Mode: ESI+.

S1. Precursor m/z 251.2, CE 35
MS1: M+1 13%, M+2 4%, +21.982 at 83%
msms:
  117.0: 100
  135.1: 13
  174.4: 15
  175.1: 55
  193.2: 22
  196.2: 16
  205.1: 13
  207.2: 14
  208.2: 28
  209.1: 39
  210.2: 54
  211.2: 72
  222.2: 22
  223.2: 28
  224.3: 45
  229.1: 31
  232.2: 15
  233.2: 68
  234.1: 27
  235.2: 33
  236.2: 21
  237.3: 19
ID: Best ion formula, uncertain: C12H27O5+. The call may need more than this one scan. tR 1469 s.

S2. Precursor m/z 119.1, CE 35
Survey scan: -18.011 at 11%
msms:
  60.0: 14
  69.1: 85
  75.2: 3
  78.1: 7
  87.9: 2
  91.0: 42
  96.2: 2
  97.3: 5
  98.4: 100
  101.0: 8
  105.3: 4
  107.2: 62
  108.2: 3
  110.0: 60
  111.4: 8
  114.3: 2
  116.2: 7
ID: Best ion formula, uncertain: C6H15O2+. The call may need more than this one scan. tR 1470 s.

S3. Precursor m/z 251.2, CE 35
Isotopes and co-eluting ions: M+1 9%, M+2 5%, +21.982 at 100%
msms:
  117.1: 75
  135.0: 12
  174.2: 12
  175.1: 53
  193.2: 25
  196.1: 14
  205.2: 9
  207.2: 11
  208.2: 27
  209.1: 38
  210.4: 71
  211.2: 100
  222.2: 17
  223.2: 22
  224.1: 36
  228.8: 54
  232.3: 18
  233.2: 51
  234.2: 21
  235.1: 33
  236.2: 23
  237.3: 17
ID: Best ion formula, uncertain: C12H27O5+. The call may need more than this one scan. tR 1474 s.

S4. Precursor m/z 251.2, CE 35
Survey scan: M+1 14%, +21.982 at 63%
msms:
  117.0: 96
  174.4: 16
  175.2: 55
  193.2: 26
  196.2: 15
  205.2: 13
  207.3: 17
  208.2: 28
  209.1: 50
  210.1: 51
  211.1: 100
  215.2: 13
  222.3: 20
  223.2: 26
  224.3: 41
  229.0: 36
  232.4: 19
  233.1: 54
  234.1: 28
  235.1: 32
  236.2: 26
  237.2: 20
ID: Best ion formula, uncertain: C12H27O5+. The call may need more than this one scan. tR 1476 s.

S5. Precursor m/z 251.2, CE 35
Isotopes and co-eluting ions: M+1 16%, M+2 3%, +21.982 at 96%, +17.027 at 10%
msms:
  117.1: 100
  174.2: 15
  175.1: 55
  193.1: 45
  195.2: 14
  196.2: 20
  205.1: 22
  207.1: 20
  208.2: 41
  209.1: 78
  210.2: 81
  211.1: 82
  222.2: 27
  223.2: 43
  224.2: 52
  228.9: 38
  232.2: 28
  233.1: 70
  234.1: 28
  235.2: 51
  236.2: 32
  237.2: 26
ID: Best ion formula, uncertain: C12H27O5+. The call may need more than this one scan. tR 1479 s.

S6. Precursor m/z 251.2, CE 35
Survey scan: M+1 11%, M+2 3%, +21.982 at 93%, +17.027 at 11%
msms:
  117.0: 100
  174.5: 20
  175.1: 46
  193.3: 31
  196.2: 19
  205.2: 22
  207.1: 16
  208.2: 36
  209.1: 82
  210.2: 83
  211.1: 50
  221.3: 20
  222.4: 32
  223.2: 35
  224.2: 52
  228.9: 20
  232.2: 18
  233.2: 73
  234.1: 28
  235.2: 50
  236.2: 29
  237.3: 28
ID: Best ion formula, uncertain: C12H27O5+. The call may need more than this one scan. tR 1481 s.

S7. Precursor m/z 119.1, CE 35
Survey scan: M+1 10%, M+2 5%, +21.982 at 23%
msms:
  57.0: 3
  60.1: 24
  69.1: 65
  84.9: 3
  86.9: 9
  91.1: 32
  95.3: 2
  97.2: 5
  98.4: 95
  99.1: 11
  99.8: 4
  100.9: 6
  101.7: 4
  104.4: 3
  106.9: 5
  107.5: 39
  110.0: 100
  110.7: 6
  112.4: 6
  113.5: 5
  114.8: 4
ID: Best ion formula, uncertain: C6H15O2+. The call may need more than this one scan. tR 1483 s.

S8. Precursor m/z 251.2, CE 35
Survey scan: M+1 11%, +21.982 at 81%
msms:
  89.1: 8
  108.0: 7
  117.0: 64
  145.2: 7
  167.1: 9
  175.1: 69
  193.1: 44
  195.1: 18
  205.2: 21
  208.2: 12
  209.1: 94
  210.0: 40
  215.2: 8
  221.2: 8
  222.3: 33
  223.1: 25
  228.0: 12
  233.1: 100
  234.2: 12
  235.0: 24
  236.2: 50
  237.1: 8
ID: Best ion formula, uncertain: C12H27O5+. The call may need more than this one scan. tR 1485 s.

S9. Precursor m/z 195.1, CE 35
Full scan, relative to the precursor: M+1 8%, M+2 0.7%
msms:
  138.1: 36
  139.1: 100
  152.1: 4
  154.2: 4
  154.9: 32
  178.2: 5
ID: Best ion formula, uncertain: C8H11N4O2+. The call may need more than this one scan. tR 1487 s.

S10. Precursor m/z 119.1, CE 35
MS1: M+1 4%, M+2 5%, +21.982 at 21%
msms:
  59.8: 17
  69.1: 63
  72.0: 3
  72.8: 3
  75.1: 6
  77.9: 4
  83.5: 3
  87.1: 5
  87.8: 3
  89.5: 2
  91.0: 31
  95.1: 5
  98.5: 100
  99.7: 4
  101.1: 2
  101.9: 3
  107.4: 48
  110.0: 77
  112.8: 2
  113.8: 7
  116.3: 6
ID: Best ion formula, uncertain: C6H15O2+. The call may need more than this one scan. tR 1489 s.

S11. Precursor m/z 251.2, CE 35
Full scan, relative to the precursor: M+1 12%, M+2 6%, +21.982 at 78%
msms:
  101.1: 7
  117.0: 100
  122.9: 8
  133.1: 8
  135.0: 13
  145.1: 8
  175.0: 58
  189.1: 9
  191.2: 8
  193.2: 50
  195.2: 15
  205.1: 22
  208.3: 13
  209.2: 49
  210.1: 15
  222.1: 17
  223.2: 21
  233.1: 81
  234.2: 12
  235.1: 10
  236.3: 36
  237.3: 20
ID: Best ion formula, uncertain: C12H27O5+. The call may need more than this one scan. tR 1491 s.

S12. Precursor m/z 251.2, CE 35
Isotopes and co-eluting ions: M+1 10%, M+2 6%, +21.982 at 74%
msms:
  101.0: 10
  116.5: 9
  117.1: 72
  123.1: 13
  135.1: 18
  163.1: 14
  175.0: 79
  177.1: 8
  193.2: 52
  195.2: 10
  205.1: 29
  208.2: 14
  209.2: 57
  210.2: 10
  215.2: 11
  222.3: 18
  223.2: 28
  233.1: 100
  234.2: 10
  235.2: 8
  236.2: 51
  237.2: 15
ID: Best ion formula, uncertain: C12H27O5+. The call may need more than this one scan. tR 1493 s.

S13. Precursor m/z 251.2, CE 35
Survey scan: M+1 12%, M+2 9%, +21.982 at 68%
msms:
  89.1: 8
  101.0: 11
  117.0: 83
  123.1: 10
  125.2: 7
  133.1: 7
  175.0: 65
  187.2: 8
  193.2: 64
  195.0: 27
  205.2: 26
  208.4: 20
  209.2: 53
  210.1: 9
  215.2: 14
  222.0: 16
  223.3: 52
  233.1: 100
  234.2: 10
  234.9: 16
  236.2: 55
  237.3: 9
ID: Best ion formula, uncertain: C12H27O5+. The call may need more than this one scan. tR 1496 s.

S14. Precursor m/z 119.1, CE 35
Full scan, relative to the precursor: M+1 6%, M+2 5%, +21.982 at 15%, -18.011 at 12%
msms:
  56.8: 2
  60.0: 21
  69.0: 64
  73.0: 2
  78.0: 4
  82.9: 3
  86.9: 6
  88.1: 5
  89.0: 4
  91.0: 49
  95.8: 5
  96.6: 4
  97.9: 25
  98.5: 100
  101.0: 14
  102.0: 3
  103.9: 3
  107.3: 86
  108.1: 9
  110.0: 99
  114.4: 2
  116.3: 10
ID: Best ion formula, uncertain: C6H15O2+. The call may need more than this one scan. tR 1505 s.

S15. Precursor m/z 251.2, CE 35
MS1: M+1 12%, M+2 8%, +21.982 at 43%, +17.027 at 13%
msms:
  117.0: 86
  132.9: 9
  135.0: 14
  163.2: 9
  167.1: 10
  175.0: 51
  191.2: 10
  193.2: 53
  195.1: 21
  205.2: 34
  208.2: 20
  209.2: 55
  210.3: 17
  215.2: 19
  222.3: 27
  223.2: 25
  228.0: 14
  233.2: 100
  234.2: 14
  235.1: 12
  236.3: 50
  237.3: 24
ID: Best ion formula, uncertain: C12H27O5+. The call may need more than this one scan. tR 1506 s.

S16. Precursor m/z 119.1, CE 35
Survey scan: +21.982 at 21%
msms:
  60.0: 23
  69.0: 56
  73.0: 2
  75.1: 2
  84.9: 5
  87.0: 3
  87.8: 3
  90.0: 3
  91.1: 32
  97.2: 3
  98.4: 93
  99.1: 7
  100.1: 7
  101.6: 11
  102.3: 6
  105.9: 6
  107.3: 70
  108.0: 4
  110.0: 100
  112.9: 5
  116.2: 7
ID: Best ion formula, uncertain: C6H15O2+. The call may need more than this one scan. tR 1520 s.

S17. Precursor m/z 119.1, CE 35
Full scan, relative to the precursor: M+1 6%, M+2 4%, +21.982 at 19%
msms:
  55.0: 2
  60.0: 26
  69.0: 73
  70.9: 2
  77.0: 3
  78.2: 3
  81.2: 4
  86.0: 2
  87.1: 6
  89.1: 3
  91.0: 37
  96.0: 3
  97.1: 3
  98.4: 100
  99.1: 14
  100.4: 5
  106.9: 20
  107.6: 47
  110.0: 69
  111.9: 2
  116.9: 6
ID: Best ion formula, uncertain: C6H15O2+. The call may need more than this one scan. tR 1524 s.

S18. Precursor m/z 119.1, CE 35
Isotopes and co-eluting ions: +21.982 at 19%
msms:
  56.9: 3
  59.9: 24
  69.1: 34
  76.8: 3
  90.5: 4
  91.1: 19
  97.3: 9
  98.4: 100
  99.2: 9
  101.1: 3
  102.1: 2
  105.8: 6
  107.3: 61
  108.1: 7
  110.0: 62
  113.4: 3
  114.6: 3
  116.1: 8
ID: Best ion formula, uncertain: C6H15O2+. The call may need more than this one scan. tR 1528 s.

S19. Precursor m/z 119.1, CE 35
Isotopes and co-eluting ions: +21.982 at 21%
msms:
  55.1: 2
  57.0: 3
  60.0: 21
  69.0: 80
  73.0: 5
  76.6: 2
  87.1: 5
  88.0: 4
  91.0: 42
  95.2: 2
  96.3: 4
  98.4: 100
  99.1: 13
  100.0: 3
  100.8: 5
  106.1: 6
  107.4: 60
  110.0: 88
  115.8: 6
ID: Best ion formula, uncertain: C6H15O2+. The call may need more than this one scan. tR 1532 s.

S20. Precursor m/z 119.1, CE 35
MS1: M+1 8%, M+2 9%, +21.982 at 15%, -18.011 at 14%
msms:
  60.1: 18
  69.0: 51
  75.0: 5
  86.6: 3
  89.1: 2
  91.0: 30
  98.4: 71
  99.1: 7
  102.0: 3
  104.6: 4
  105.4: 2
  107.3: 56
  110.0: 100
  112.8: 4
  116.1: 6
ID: Best ion formula, uncertain: C6H15O2+. The call may need more than this one scan. tR 1541 s.

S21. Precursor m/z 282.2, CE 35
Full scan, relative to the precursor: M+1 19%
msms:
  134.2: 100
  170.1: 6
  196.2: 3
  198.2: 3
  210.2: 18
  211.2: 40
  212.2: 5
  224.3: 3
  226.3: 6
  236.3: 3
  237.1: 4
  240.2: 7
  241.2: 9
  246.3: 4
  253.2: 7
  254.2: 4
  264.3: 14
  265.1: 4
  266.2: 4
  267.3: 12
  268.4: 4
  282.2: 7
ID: Best ion formula, uncertain: C20H28N+. The call may need more than this one scan. tR 1543 s.

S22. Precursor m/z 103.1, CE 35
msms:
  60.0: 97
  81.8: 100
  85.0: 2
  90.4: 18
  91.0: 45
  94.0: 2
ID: Best ion formula, uncertain: C3H7N2O2+. The call may need more than this one scan. tR 1544 s.

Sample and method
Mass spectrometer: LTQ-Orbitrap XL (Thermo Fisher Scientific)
Sample metadata: blank injection
Data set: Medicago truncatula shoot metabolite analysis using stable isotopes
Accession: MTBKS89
